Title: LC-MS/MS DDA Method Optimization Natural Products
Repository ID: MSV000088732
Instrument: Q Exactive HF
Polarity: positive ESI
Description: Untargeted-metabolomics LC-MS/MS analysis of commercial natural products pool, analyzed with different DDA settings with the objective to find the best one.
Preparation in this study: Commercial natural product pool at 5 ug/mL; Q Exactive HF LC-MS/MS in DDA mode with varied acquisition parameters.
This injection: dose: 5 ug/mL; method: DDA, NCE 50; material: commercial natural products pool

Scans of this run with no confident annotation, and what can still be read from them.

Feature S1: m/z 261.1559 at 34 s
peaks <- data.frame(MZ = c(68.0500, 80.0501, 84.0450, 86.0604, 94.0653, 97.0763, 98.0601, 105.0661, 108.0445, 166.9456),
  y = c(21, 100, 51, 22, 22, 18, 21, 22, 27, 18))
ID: Likely formula C10H20N4O4 ([M+H]+, ion C10H21N4O4+). Likely class: Carboxylic acids and derivatives.
Peaks: 68.0500: C4H6N+ | 80.0501: C5H6N+ | 84.0450: C4H6NO+ | 86.0604: C4H8NO+ | 94.0653: C6H8N+ | 97.0763: C5H9N2+ | 98.0601: C5H8NO+ | 105.0661: C3H9N2O2+ | 108.0445: C6H6NO+

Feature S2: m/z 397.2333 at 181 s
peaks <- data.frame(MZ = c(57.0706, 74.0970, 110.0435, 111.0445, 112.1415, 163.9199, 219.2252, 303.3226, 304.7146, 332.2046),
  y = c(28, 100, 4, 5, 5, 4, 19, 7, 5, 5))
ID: By mass alone: 74.0970 C4H12N+. Candidate ion formulas, none certain: C20H33N2O6+, score 0.13.

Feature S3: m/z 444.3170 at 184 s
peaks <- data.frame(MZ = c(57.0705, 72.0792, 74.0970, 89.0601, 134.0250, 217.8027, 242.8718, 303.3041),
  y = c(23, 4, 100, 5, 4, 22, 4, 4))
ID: By mass alone: 89.0601 C4H9O2+, 74.0970 C4H12N+, 57.0705 C4H9+.

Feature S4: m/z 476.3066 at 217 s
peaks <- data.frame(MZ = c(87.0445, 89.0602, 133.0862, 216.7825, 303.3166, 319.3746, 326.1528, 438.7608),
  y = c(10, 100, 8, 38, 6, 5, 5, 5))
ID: [M+NH4]+ of C20H42O11, probably decaethylene glycol, OCCOCCOCCOCCOCCOCCOCCOCCOCCOCCO. Likely class: Organooxygen compounds.
Peaks: 87.0445: C4H7O2+ | 89.0602: C4H9O2+ from *CCOCCO | 133.0862: C6H13O3+ from *CCOCCOCCO
Candidates for C20H42O11 [M+NH4]+, with the chance of each: decaethylene glycol, OCCOCCOCCOCCOCCOCCOCCOCCOCCOCCO: 80% | COC(COCCOCCOCCOCCOCCOCCOCCOCCO)OC: 4% | not listed: 16%

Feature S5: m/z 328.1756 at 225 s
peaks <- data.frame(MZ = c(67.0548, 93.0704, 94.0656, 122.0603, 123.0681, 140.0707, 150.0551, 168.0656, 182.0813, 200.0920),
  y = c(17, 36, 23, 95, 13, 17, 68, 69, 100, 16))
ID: [M+H]+ of C16H25NO6; best candidate, uncertain: COC(=O)C1(C(O)C2C=CCCC2)NC(=O)C(CCO)C1(C)O. Likely class: Carboxylic acids and derivatives.
Peaks: 67.0548: C5H7+ | 93.0704: C7H9+ | 94.0656: C6H8N+ | 122.0603: C7H8NO+ | 123.0681: C7H9NO+• | 140.0707: C7H10NO2+ | 150.0551: C8H8NO2+ | 168.0656: C8H10NO3+ | 182.0813: C9H12NO3+ | 200.0920: C9H14NO4+
Candidates for C16H25NO6 [M+H]+, with the chance of each: COC(=O)C1(C(O)C2C=CCCC2)NC(=O)C(CCO)C1(C)O: 50% | not listed: 50%

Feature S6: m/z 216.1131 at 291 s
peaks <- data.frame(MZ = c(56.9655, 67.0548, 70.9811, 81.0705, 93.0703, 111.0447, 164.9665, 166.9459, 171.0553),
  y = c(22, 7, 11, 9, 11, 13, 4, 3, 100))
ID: Likely formula C12H13N3O ([M+H]+, ion C12H14N3O+).
Peaks: 67.0548: C5H7+ | 81.0705: C6H9+ | 93.0703: C7H9+ | 171.0553: C10H7N2O+

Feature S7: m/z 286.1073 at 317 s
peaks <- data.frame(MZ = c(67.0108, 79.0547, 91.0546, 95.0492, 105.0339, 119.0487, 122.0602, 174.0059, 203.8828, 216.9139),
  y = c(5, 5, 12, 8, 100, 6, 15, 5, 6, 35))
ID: Likely N-Benzoyl-(2R,3S)-3-phenylisoserine, O=C(NC(c1ccccc1)C(O)C(=O)O)c1ccccc1 or a close isomer (C16H15NO4, [M+H]+). Likely class: Benzene and substituted derivatives.
Peaks: 79.0547: C6H7+ | 91.0546: C7H7+ | 95.0492: C6H7O+ | 105.0339: C7H5O+ | 119.0487: C8H7O+ | 122.0602: C7H8NO+
Candidates for C16H15NO4 [M+H]+, with the chance of each: N-Benzoyl-(2R,3S)-3-phenylisoserine, O=C(NC(c1ccccc1)C(O)C(=O)O)c1ccccc1: 44% | not listed: 56%

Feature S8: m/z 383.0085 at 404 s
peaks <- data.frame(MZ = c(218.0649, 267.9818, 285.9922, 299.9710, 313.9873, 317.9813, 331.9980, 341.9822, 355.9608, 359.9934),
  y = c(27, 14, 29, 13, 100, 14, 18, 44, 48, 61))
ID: Reads as inorganic or metal-containing ion.

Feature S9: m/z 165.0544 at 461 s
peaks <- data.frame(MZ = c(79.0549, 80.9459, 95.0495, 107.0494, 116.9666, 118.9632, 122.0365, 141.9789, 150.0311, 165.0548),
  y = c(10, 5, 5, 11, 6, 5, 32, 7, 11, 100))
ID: Losses from the precursor: C3H2O3 to 79.0549. Candidate ion formulas, none certain: C9H9O3+, score 0.82. If C9H9O3+: assigned ions: 107.0494 C7H7O+, 95.0495 C6H7O+, 79.0549 C6H7+. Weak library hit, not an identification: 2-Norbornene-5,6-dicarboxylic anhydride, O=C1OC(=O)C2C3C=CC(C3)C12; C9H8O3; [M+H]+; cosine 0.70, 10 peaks. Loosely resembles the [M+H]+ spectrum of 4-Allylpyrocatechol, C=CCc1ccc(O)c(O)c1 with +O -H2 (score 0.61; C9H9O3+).

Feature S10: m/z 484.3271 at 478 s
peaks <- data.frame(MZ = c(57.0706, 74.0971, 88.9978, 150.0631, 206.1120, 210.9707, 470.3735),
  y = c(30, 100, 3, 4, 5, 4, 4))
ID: By mass alone: 74.0971 C4H12N+. Candidate ion formulas, none certain: C26H46NO7+, score 0.25.

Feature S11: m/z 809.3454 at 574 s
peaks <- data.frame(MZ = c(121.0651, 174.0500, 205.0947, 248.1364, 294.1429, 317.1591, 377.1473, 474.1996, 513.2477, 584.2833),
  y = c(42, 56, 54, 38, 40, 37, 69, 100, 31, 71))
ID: By mass alone: 121.0651 C8H9O+.

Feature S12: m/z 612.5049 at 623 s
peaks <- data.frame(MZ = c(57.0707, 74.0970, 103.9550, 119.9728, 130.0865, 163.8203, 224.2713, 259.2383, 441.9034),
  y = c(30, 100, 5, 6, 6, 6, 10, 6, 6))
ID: By mass alone: 130.0865 C6H12NO2+, 74.0970 C4H12N+.

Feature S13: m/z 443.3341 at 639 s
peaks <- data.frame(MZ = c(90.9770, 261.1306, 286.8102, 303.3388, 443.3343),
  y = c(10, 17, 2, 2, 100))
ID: Tentative composition C23H48NaO6+. Likely class: Organooxygen compounds.
Peaks: 261.1306: C10H22NaO6+ | 443.3343: precursor
Candidates for C23H48O6 [M+Na]+, with the chance of each: 2-[2-[2-[2-(2-tridecoxyethoxy)ethoxy]ethoxy]ethoxy]ethanol, CCCCCCCCCCCCCOCCOCCOCCOCCOCCO: 25% | not listed: 75%

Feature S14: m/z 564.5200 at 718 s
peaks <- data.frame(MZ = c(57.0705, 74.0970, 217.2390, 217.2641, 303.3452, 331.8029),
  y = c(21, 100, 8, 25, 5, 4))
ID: By mass alone: 74.0970 C4H12N+, 57.0705 C4H9+.

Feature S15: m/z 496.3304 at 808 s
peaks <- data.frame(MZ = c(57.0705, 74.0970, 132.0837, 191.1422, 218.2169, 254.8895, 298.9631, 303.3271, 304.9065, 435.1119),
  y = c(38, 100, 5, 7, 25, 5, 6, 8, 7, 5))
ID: By mass alone: 74.0970 C4H12N+, 57.0705 C4H9+.
